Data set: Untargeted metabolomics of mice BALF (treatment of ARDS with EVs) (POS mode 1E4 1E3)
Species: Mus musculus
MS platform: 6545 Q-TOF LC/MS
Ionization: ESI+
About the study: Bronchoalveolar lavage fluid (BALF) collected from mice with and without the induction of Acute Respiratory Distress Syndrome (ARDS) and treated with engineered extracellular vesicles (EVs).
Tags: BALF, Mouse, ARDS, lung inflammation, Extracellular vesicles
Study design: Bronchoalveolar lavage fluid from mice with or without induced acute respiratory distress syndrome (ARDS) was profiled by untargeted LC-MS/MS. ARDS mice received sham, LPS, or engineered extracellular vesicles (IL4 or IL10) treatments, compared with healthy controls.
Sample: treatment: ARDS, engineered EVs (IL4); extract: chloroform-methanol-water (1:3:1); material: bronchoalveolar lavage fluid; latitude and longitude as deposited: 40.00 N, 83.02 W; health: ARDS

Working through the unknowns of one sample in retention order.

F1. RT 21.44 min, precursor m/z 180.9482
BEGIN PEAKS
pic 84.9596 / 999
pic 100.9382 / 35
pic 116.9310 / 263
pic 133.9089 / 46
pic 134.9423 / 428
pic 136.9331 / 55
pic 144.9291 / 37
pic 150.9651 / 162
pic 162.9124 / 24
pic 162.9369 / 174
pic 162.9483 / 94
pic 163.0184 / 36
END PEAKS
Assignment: Reads as inorganic or metal-containing ion. Estimated probability 0.80.

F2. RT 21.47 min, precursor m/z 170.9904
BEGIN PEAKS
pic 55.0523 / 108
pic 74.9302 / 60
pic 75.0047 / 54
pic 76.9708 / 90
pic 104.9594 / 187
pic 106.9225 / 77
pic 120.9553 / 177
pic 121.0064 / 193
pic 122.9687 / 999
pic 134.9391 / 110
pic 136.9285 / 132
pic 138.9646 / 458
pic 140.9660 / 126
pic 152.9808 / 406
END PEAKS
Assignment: Reads as inorganic or metal-containing ion. Estimated probability 0.80.

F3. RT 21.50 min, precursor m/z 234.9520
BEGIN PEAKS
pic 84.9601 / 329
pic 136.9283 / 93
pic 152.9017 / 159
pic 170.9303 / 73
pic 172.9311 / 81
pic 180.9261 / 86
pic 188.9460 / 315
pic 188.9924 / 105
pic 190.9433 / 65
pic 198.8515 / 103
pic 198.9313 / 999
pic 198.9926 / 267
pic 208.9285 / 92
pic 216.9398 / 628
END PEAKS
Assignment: Reads as inorganic or metal-containing ion. Estimated probability 0.65.

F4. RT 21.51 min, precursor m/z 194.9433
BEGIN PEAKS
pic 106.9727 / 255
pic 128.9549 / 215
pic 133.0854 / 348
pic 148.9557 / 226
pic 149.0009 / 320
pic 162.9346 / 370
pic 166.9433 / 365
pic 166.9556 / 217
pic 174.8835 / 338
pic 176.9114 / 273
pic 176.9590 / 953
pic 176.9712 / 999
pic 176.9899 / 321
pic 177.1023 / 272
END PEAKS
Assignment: Reads as inorganic or metal-containing ion. Estimated probability 0.65.

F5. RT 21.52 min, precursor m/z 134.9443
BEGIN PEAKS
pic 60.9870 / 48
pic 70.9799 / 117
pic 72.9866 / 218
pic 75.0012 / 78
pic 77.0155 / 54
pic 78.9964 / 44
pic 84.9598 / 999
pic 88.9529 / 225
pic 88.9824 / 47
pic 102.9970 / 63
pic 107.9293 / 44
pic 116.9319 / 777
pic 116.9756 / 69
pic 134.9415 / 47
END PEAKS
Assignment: Reads as inorganic or metal-containing ion. Estimated probability 0.80.

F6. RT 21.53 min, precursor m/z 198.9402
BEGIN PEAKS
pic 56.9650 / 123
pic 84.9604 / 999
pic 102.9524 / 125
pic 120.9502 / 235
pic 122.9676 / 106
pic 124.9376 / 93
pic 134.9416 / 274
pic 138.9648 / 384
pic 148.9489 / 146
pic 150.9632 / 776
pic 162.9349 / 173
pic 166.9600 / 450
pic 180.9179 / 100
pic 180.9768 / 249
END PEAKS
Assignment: Reads as inorganic or metal-containing ion. Estimated probability 0.80.

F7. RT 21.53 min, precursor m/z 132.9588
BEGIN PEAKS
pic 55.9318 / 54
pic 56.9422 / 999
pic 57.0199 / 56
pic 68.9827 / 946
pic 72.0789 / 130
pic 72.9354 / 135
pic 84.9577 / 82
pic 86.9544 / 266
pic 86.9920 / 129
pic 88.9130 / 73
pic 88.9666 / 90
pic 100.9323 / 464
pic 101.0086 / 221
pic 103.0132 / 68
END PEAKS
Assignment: Reads as inorganic or metal-containing ion. Estimated probability 0.80.

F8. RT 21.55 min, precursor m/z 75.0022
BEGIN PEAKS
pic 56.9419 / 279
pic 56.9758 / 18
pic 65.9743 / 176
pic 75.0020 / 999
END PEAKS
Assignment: Reads as inorganic or metal-containing ion. This scan alone may not settle the call. Estimated probability 0.78.

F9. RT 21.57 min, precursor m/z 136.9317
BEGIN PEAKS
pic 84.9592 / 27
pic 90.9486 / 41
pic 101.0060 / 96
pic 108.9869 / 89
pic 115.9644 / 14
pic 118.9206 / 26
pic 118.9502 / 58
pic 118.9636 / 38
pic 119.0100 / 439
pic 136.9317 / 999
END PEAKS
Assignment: Reads as inorganic or metal-containing ion. This scan alone may not settle the call. Estimated probability 0.78.

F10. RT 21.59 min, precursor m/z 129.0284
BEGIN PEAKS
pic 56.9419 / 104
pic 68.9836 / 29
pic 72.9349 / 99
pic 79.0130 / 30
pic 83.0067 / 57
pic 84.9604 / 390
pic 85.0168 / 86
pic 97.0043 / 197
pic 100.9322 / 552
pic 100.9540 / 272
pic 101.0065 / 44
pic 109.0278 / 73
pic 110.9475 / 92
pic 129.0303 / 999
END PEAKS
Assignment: Reads as inorganic or metal-containing ion. Estimated probability 0.80.

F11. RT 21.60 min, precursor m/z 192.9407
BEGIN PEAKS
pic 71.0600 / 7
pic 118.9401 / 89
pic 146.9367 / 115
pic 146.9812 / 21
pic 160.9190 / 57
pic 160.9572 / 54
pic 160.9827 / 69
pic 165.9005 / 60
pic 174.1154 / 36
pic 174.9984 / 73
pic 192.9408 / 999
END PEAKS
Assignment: Reads as inorganic or metal-containing ion. Estimated probability 0.65.

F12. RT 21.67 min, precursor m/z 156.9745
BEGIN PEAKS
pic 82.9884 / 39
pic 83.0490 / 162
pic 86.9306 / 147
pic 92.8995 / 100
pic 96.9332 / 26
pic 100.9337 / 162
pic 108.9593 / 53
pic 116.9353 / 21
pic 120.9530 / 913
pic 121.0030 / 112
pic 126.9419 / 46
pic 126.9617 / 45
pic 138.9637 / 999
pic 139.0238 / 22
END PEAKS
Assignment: Reads as inorganic or metal-containing ion. Estimated probability 0.80.

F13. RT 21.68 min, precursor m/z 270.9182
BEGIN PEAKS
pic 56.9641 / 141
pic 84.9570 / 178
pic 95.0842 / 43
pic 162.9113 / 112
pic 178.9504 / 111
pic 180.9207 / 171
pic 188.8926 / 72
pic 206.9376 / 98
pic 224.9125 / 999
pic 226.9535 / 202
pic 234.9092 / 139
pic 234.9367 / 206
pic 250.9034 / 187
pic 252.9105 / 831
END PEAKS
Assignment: Reads as inorganic or metal-containing ion. Estimated probability 0.65.

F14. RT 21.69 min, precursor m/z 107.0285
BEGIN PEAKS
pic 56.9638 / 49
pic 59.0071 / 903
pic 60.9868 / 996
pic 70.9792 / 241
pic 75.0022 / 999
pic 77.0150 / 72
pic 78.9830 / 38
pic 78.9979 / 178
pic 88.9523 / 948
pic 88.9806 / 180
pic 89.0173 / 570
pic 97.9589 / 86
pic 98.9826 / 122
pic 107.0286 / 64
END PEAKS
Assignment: Neutral losses: H2O to 89.0173, C2H4 to 78.9979, CH4O to 75.0022, C2H6O to 60.9868. No confident formula. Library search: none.

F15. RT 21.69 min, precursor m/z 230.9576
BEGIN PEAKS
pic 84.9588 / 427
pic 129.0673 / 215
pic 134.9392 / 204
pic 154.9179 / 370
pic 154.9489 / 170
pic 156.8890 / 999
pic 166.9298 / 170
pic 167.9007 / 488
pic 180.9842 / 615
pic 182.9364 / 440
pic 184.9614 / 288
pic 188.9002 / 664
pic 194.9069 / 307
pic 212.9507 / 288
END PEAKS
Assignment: Reads as inorganic or metal-containing ion. Estimated probability 0.65.
